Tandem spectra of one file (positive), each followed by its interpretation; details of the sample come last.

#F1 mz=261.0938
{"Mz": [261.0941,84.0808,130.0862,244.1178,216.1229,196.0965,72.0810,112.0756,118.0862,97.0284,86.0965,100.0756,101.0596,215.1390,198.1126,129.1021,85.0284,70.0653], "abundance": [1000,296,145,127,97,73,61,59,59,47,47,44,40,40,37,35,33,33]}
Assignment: Small ions: 130.0862 C6H12NO2+, 129.1021 C6H13N2O+, 118.0862 C5H12NO2+, 112.0756 C6H10NO+, 101.0596 C5H9O2+, 100.0756 C5H10NO+, 97.0284 C5H5O2+, 85.0284 C4H5O2+. Elutes at 0.3 min.

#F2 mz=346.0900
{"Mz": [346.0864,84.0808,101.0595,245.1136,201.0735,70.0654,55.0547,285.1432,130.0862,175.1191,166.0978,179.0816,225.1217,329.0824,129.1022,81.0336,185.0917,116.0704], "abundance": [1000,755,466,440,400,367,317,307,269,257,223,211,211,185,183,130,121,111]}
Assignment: Small ions: 166.0978 C8H12N3O+, 130.0862 C6H12NO2+, 129.1022 C6H13N2O+, 116.0704 C5H10NO2+, 101.0595 C5H9O2+, 84.0808 C5H10N+, 81.0336 C5H5O+, 70.0654 C4H8N+, 55.0547 C4H7+. Elutes at 0.3 min.

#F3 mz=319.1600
{"Mz": [319.1600,84.0808,70.0654,130.0863,196.0966,112.0756,301.1489,116.0706,175.1191,204.0985,158.0927,101.0596,302.1603,100.0756,81.0336,226.1055,118.0861,109.0283], "abundance": [1000,435,409,390,331,313,282,252,213,197,190,172,170,152,147,135,134,112], "ion": ["C12H23N4O6+ precursor","C5H10N+","C4H8N+","C6H12NO2+","C10H14NO3+","C6H10NO+","","C5H10NO2+","C6H15N4O2+","C7H14N3O4+","C6H12N3O2+","C5H9O2+","","C5H10NO+","C5H5O+","C9H14N4O3+•","C5H12NO2+","C6H5O2+"]}
Assignment: Tentative composition C12H23N4O6+. A better scan would help confirm this. Elutes at 0.3 min.

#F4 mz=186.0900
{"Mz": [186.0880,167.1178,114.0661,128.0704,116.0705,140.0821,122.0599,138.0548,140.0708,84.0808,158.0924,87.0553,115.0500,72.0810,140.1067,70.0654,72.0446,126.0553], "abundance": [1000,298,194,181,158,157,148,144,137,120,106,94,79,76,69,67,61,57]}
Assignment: Small ions: 122.0599 C7H8NO+, 84.0808 C5H10N+, 72.0810 C4H10N+, 72.0446 C3H6NO+, 70.0654 C4H8N+. Elutes at 0.3 min.

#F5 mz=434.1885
{"Mz": [434.1888,169.0971,201.0691,72.0810,127.0865,323.1566,70.0654,416.1778,84.0808,306.1298,112.1120,112.0392,240.1702,183.1125,272.1415,392.1787,257.1967,374.1700], "abundance": [1000,430,266,197,170,118,80,80,63,59,55,53,53,49,48,46,45,41], "ion": ["C17H32N5O4S2+ precursor","C8H13N2O2+","","C4H10N+","C6H11N2O+","C12H27N4O2S2+","C4H8N+","C17H30N5O3S2+ (H2O lost)","C5H10N+","C12H24N3O2S2+","C7H14N+","C5H6NO2+","C12H22N3O2+","C9H15N2O2+","","C15H30N5O3S2+ (C2H2O lost)","C12H25N4O2+",""]}
Assignment: Likely formula C17H31N5O4S2 ([M+H]+, ion C17H32N5O4S2+). Elutes at 0.4 min.

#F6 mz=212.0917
{"Mz": [212.0905,126.0549,194.0800,87.0441,152.0706,166.0853,111.0554,101.0597,84.0807,110.0597,148.0756,112.0390,55.0547,70.0654,108.0443,98.0598,195.1130,194.1162], "abundance": [1000,392,371,350,343,227,202,172,161,118,108,108,107,106,102,100,91,85], "ion": ["C10H14NO4+ precursor","C6H8NO2+ (C4H6O2 lost)","","C4H7O2+","C8H10NO2+ (C2H4O2 lost)","C9H12NO2+ (CH2O2 lost)","","C5H9O2+","C5H10N+","C6H8NO+","C9H10NO+ (CH2O2 + H2O lost)","C5H6NO2+","C4H7+","C4H8N+","C6H6NO+","C5H8NO+","",""]}
Assignment: Likely formula C10H13NO4 ([M+H]+, ion C10H14NO4+). Elutes at 0.5 min.

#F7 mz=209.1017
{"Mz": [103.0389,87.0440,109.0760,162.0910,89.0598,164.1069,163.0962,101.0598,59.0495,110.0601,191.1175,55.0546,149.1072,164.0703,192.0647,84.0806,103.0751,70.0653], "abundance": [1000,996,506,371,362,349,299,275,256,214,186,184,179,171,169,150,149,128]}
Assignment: Precursor loses CH2O2 to 163.0962. Small ions: 163.0962 C7H15O4+, 110.0601 C6H8NO+, 109.0760 C6H9N2+, 103.0751 C5H11O2+, 103.0389 C4H7O3+, 101.0598 C5H9O2+, 89.0598 C4H9O2+, 87.0440 C4H7O2+, 84.0806 C5H10N+, 70.0653 C4H8N+, 59.0495 C3H7O+, 55.0546 C4H7+. Elutes at 0.5 min.

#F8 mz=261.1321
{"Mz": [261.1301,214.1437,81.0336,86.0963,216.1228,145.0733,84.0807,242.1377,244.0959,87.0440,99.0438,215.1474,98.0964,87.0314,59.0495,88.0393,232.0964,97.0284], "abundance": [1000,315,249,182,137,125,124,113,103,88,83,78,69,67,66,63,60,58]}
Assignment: Small ions: 99.0438 C5H7O2+, 98.0964 C6H12N+, 97.0284 C5H5O2+, 88.0393 C3H6NO2+, 87.0440 C4H7O2+, 86.0963 C5H12N+, 84.0807 C5H10N+, 81.0336 C5H5O+, 59.0495 C3H7O+. Elutes at 0.6 min.

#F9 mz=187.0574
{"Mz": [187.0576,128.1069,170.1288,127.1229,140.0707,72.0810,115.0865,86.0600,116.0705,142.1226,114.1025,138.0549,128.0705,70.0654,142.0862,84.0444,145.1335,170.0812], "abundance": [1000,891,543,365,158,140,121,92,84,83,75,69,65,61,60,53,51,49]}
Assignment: Tentative composition C6H12NaO5+. The call may need more than this one scan. Much of the strong signal is not assigned to this ion. Elutes at 0.4 min.

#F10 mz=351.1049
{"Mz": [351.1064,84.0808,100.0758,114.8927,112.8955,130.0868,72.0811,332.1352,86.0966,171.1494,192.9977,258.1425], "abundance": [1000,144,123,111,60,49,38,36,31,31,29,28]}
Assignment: Small ions: 171.1494 C9H19N2O+, 100.0758 C5H10NO+, 86.0966 C5H12N+, 84.0808 C5H10N+, 72.0811 C4H10N+. Elutes at 0.3 min.

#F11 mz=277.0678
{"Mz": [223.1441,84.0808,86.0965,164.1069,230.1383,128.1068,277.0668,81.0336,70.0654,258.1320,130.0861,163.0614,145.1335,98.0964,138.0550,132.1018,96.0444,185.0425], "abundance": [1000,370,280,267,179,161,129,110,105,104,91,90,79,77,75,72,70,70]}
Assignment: Small ions: 138.0550 C7H8NO2+, 132.1018 C6H14NO2+, 130.0861 C6H12NO2+, 128.1068 C7H14NO+, 98.0964 C6H12N+, 96.0444 C5H6NO+, 86.0965 C5H12N+, 84.0808 C5H10N+, 81.0336 C5H5O+, 70.0654 C4H8N+. Elutes at 0.3 min.

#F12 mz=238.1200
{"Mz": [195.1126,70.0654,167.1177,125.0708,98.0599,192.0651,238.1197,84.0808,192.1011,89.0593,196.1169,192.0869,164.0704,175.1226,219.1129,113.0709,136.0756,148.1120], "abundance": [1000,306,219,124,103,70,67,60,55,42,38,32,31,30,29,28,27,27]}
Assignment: Small ions: 167.1177 C9H15N2O+, 125.0708 C6H9N2O+, 98.0599 C5H8NO+, 84.0808 C5H10N+, 70.0654 C4H8N+. Elutes at 0.5 min.

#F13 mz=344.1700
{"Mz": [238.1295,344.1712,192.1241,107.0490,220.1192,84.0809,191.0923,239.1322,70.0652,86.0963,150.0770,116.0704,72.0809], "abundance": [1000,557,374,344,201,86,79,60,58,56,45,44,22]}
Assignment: Small ions: 107.0490 C7H7O+, 86.0963 C5H12N+, 84.0809 C5H10N+, 70.0652 C4H8N+. Elutes at 0.6 min.

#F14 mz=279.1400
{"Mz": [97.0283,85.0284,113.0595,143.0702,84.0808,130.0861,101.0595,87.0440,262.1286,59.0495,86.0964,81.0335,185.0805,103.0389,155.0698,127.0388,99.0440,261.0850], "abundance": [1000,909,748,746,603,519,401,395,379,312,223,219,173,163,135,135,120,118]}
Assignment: Small ions: 113.0595 C6H9O2+, 101.0595 C5H9O2+, 99.0440 C5H7O2+, 97.0283 C5H5O2+, 87.0440 C4H7O2+, 85.0284 C4H5O2+, 81.0335 C5H5O+, 59.0495 C3H7O+. Elutes at 0.5 min.

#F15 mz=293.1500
{"Mz": [87.0441,293.1485,148.0391,146.0599,234.0759,84.0808,70.0654,163.0613,276.1444,146.1174,230.1380,86.0965,258.1332,130.0863,88.0392,216.0664,144.1020,112.0869], "abundance": [1000,625,194,149,118,117,104,97,87,78,68,59,56,50,49,48,46,33], "ion": ["C4H7O2+","C15H21N2O4+ precursor","C8H6NO2+","C9H8NO+","C12H12NO4+ (C3H9N lost)","C5H10N+","C4H8N+","","","C7H16NO2+","","C5H12N+","","C6H12NO2+","C3H6NO2+","C12H10NO3+ (C3H11NO lost)","C7H14NO2+",""]}
Assignment: Likely formula C15H21N2O4 ([M]+, ion C15H21N2O4+). Elutes at 0.4 min.
Possible structures for C15H21N2O4 [M]+ (probability): C[N+](C)(C)CCOC(=O)CC1(O)C(=O)Nc2ccccc21 (in silico) 0.23 | not listed 0.77

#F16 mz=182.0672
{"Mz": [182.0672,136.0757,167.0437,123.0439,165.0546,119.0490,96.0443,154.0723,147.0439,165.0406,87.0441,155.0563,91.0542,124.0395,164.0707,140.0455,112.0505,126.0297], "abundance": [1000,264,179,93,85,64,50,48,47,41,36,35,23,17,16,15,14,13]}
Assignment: Likely formula C6H7N5O2 ([M+H]+, ion C6H8N5O2+). Elutes at 0.4 min.

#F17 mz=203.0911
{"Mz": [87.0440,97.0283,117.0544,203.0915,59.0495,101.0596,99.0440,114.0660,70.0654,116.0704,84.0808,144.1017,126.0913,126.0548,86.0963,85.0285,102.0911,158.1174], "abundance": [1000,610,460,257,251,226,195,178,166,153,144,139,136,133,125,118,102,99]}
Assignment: Small ions: 126.0913 C7H12NO+, 126.0548 C6H8NO2+, 117.0544 C5H9O3+, 114.0660 C4H8N3O+, 101.0596 C5H9O2+, 99.0440 C5H7O2+, 97.0283 C5H5O2+, 87.0440 C4H7O2+, 85.0285 C4H5O2+, 84.0808 C5H10N+, 70.0654 C4H8N+, 59.0495 C3H7O+. Elutes at 0.4 min.

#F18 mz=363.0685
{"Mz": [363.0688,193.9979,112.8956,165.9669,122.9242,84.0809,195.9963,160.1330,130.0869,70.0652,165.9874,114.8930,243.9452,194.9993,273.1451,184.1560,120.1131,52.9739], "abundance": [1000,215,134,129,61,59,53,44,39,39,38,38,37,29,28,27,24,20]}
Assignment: Small ions: 160.1330 C8H18NO2+, 120.1131 C4H14N3O+, 84.0809 C5H10N+, 70.0652 C4H8N+. Elutes at 0.3 min.

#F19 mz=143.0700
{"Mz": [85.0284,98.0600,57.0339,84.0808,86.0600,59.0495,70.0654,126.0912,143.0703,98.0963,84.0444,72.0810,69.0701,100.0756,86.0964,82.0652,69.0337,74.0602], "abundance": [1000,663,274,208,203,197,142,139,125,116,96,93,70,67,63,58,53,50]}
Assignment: Small ions: 98.0600 C5H8NO+, 86.0600 C4H8NO+, 85.0284 C4H5O2+, 84.0444 C4H6NO+, 82.0652 C5H8N+, 74.0602 C3H8NO+, 70.0654 C4H8N+, 69.0701 C5H9+, 69.0337 C4H5O+, 59.0495 C3H7O+, 57.0339 C3H5O+. Elutes at 0.4 min.

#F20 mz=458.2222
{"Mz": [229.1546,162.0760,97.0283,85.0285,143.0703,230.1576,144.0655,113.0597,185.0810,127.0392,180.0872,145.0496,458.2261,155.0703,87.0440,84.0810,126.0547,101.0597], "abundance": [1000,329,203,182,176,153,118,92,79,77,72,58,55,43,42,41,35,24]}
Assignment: Tentative composition C18H36NO12+. Much of the strong signal is not assigned to this ion. Elutes at 0.4 min.

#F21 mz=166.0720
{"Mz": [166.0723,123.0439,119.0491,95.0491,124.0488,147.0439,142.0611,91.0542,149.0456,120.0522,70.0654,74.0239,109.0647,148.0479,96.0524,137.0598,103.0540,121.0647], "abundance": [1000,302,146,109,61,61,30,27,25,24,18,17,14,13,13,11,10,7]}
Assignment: Tentative composition C6H8N5O+. Elutes at 0.3 min.

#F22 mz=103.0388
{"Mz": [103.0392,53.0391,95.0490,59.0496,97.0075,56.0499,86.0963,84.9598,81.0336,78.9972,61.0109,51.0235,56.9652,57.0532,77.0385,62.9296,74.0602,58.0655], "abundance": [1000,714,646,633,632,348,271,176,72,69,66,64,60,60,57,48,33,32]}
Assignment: Precursor loses CO2 to 59.0496. Small ions: 59.0496 C3H7O+, 53.0391 C4H5+. Elutes at 0.6 min.

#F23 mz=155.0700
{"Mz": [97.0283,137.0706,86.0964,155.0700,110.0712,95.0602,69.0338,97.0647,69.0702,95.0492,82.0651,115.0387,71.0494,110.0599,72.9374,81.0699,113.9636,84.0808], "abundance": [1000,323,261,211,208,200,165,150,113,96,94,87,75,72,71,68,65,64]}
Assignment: Precursor loses C3H2O3 to 69.0702. Small ions: 115.0387 C5H7O3+, 110.0712 C5H8N3+, 110.0599 C6H8NO+, 97.0647 C6H9O+, 97.0283 C5H5O2+, 95.0602 C5H7N2+, 95.0492 C6H7O+, 82.0651 C5H8N+, 81.0699 C6H9+, 71.0494 C4H7O+, 69.0702 C5H9+, 69.0338 C4H5O+. Elutes at 0.4 min.

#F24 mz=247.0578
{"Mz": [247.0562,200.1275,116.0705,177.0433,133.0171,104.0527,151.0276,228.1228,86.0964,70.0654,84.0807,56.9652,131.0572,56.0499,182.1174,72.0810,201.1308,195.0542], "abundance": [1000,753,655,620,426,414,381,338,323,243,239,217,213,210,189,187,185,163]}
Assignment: Small ions: 116.0705 C5H10NO2+, 86.0964 C5H12N+, 84.0807 C5H10N+, 72.0810 C4H10N+, 70.0654 C4H8N+, 56.0499 C3H6N+. Elutes at 0.6 min.

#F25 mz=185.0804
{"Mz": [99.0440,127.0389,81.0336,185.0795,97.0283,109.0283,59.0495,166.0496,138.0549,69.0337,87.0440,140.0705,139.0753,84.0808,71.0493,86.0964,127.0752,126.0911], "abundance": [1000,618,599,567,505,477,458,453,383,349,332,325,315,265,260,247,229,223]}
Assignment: Precursor loses CH2O2 to 139.0753. Small ions: 140.0705 C7H10NO2+, 139.0753 C8H11O2+, 138.0549 C7H8NO2+, 127.0752 C7H11O2+, 127.0389 C6H7O3+, 109.0283 C6H5O2+, 99.0440 C5H7O2+, 97.0283 C5H5O2+, 87.0440 C4H7O2+, 81.0336 C5H5O+, 71.0493 C4H7O+, 69.0337 C4H5O+, 59.0495 C3H7O+. Elutes at 0.5 min.

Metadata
Sample origin: Homo sapiens
Mass spectrometer: Q Exactive
Preparation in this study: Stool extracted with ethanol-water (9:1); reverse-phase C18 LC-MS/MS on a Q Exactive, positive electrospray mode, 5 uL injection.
Material: stool
Method: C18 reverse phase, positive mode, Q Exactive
Time: visit 1
Treatment: baseline (normal sleep)
Extract: ethanol-water (9:1)
Title: ONR Primary - Stool
